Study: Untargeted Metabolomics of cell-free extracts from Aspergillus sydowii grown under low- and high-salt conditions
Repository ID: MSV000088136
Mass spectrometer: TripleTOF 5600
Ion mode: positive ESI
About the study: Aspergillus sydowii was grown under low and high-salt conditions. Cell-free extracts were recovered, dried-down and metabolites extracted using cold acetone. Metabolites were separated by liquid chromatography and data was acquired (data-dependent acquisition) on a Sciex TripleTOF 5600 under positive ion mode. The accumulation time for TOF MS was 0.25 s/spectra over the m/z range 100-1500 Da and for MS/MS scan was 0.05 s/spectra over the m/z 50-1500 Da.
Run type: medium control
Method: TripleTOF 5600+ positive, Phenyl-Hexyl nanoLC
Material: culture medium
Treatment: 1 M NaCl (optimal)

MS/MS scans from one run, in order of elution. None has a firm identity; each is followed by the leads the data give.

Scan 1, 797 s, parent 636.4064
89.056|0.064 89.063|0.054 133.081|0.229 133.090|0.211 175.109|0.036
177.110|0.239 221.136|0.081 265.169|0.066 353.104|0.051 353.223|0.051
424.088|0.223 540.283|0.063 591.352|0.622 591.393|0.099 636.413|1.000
Ion formula probably C28H62NO14+. This scan alone may not settle the call.

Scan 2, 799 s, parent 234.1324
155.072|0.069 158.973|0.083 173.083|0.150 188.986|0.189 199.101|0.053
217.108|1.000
Precursor loses NH3 to 217.108. Ranked ion formulas (unconfirmed): C10H20NO5+, score 0.75. The first would be C10H19NO5 as [M+H]+. Assuming C10H20NO5+: fragments: 217.108 C10H17O5+, 173.083 C8H13O4+, 155.072 C8H11O3+.

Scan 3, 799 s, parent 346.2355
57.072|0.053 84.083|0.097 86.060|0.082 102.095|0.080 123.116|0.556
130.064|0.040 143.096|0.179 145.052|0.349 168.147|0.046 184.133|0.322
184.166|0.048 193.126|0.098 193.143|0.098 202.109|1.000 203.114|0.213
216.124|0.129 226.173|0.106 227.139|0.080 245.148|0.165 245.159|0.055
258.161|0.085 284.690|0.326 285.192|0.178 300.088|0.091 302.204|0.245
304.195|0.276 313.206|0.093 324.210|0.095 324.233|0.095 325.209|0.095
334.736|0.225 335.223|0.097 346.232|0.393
Low-mass fragments fit 86.060 C4H8NO+, 84.083 C5H10N+.

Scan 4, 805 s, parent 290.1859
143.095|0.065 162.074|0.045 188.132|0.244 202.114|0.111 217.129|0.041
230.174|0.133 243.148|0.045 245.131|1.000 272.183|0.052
Precursor loses C2H7N to 245.131. Ranked ion formulas (unconfirmed): C14H29NO3P+, score 0.42; C16H24N3O2+, score 0.09.

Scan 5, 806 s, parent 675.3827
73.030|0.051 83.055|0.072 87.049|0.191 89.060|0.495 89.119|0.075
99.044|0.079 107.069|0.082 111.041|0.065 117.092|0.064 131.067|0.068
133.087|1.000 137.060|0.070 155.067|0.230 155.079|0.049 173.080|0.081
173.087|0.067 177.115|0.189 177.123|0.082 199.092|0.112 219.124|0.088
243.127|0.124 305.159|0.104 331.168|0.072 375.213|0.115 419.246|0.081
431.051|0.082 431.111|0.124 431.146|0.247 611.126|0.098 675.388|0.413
Low-mass fragments fit 89.060 C4H9O2+, 73.030 C3H5O2+. Commonly read as 89.060 (polyethylene glycol unit), though other structures fit.

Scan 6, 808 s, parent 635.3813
87.044|0.100[C4H7O2+] 89.061|0.689[C4H9O2+] 131.069|0.059 133.086|1.000[C6H13O3+] 175.093|0.097
177.114|0.539[C8H17O4+] 219.117|0.065[C17H15+] 221.142|0.109 223.155|0.050[C10H23O5+] 245.131|0.052[C19H17+]
299.042|0.106 345.071|0.050 390.159|0.054 391.135|0.177 492.282|0.067
Tentatively HO-PEG14-OH, OCCOCCOCCOCCOCCOCCOCCOCCOCCOCCOCCOCCOCCOCCO (C28H58O15, [M+H]+). Class: Organooxygen compounds.
Ranked candidates for C28H58O15 [M+H]+: 0.64 HO-PEG14-OH, OCCOCCOCCOCCOCCOCCOCCOCCOCCOCCOCCOCCOCCOCCO | 0.36 other

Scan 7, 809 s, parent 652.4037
87.046|0.051[C4H7O2+] 89.061|0.482[C4H9O2+] 131.071|0.059[C6H11O3+] 133.087|0.943[C6H13O3+] 175.097|0.074[C8H15O4+]
177.114|0.593[C8H17O4+] 219.120|0.042 221.141|0.156 265.165|0.120[C12H25O6+] 309.194|0.101[C14H29O7+]
353.216|0.088 397.244|0.049 529.340|0.040 547.337|0.050[C24H51O13+ (C4H11NO2 lost)] 591.345|0.042
635.383|1.000[C28H59O15+ (NH3 lost)]
Likely HO-PEG14-OH, OCCOCCOCCOCCOCCOCCOCCOCCOCCOCCOCCOCCOCCOCCO (C28H58O15, [M+NH4]+). Class: Organooxygen compounds.
Ranked candidates for C28H58O15 [M+NH4]+: 0.84 HO-PEG14-OH, OCCOCCOCCOCCOCCOCCOCCOCCOCCOCCOCCOCCOCCOCCO | 0.16 other

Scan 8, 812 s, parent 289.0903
99.045|0.057[C5H7O2+ (C7H10O6 lost)] 145.049|0.450[C6H9O4+ (C6H8O4 lost)] 189.075|1.000[C8H13O5+ (C4H4O3 lost)] 202.108|0.055 243.150|0.079
271.141|0.058 289.091|0.249[C12H17O8+ (precursor)]
Ion formula probably C12H17O8+. Class: Carboxylic acids and derivatives.
Ranked candidates: 0.36 1,4,9,12-tetraoxacyclohexadecane-5,8,13,16-tetrone, O=C1CCC(=O)OCCOC(=O)CCC(=O)OCCO1 as [M+H]+ | 0.03 O=C(O)CCC(=O)OCCOCCOC(=O)CCC(=O)O as [M+H-H2O]+ | 0.03 CC1OC(=O)C(C)OC(=O)C(C)OC(=O)C(C)OC1=O as [M+H]+ (in silico) | 0.58 other

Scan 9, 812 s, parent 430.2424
123.117|0.142[C9H15+] 159.066|0.156[C7H11O4+] 176.092|0.086[C7H14NO4+] 216.123|0.791[C10H18NO4+] 242.140|0.109[C12H20NO4+ (C9H16O4 lost)]
298.203|0.092[C16H28NO4+ (C5H8O4 lost)] 430.244|1.000[C21H36NO8+ (precursor)]
Likely COC(=O)CCC(=O)OCCN1C(C)(C)CC(OC(=O)CCC(=O)OC)CC1(C)C (C21H35NO8, [M+H]+). Class: Carboxylic acids and derivatives.
Ranked candidates for C21H35NO8 [M+H]+: 0.77 COC(=O)CCC(=O)OCCN1C(C)(C)CC(OC(=O)CCC(=O)OC)CC1(C)C | 0.23 other

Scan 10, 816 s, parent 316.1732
69.036|0.060 111.043|0.062[C6H7O2+] 119.084|0.060[C9H11+ (C6H15NO6 lost)] 123.118|0.071[C9H15+ (C6H11NO6 lost)] 129.055|0.356[C6H9O3+ (C9H17NO3 lost)]
135.080|0.900[C9H11O+ (C6H15NO5 lost)] 145.048|0.054 147.066|0.399[C6H11O4+ (C9H15NO2 lost)] 165.075|1.000[C6H13O5+ (C9H13NO lost)] 202.107|0.185[C9H16NO4+ (C6H10O2 lost)]
228.118|0.046 243.146|0.056 299.151|0.690[C15H23O6+ (NH3 lost)]
Likely formula C15H22O6 ([M+NH4]+, ion C15H26NO6+).
Ranked candidates for C15H22O6 [M+NH4]+: 0.18 Cc1ccc(C2OC(CO)C(O)C(C(O)CO)O2)cc1C | 0.05 Cc1ccc(C2OCC(O)C(C(O)C(O)CO)O2)c(C)c1 | 0.77 other

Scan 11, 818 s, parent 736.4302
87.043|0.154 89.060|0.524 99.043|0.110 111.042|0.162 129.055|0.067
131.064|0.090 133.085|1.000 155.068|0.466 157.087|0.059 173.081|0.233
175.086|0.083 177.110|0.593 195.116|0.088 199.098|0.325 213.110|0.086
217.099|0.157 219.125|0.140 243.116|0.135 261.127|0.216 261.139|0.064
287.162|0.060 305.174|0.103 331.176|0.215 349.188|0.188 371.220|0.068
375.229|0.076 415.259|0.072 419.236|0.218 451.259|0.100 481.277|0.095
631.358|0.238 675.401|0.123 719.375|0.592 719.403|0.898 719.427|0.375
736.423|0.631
Low-mass fragments fit 89.060 C4H9O2+, 87.043 C4H7O2+. Commonly read as 89.060 (polyethylene glycol unit), though other structures fit.

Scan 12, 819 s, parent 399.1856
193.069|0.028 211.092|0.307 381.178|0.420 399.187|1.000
Precursor loses H2O to 381.178. Ranked ion formulas (unconfirmed): C17H27N4O7+, score 0.36.

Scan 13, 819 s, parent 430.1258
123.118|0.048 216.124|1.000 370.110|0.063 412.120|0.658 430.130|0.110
Precursor loses H2O to 412.120. Ranked ion formulas (unconfirmed): C17H24N3O8S+, score 0.12.

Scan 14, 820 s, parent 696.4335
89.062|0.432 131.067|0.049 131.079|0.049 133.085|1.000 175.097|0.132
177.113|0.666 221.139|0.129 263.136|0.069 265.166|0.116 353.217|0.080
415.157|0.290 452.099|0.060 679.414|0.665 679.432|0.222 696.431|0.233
Likely HO-PEG15-OH, OCCOCCOCCOCCOCCOCCOCCOCCOCCOCCOCCOCCOCCOCCOCCO (C30H62O16, [M+NH4]+).

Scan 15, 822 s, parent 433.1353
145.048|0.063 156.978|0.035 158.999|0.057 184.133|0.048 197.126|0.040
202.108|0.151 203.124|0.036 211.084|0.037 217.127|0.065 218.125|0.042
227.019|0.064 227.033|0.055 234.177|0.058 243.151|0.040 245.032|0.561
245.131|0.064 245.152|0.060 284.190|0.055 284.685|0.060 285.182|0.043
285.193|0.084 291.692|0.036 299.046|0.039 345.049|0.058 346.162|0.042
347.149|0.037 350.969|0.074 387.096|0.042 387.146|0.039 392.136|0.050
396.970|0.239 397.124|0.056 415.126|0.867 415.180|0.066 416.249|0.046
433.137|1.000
Precursor loses H2O to 415.126. Ranked ion formulas (unconfirmed): C16H25N4O8S+, score 0.08.

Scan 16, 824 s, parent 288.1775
58.068|0.027 72.083|0.037[C4H10N+] 74.062|0.062[C3H8NO+] 100.076|0.241[C5H10NO+ (C9H16O4 lost)] 115.039|0.024[C5H7O3+ (C9H19NO2 lost)]
123.117|0.245[C9H15+ (C5H11NO5 lost)] 133.050|0.024[C5H9O4+ (C9H17NO lost)] 156.138|0.469[C9H18NO+ (C5H8O4 lost)] 202.108|0.044[C9H16NO4+ (C5H10O lost)] 247.029|0.031
255.162|0.038 288.181|1.000[C14H26NO5+ (precursor)]
Likely formula C14H25NO5 ([M+H]+, ion C14H26NO5+).
Ranked candidates for C14H25NO5 [M+H]+: 0.08 COC(=O)CCC(=O)OC1CC(C)(C)N(O)C(C)(C)C1 | 0.08 CC1(C)CC(OC(=O)CCCC(=O)O)CC(C)(C)N1O (in silico) | 0.07 CC(CC(=O)O)C(=O)OC1CC(C)(C)N(O)C(C)(C)C1 | 0.77 other
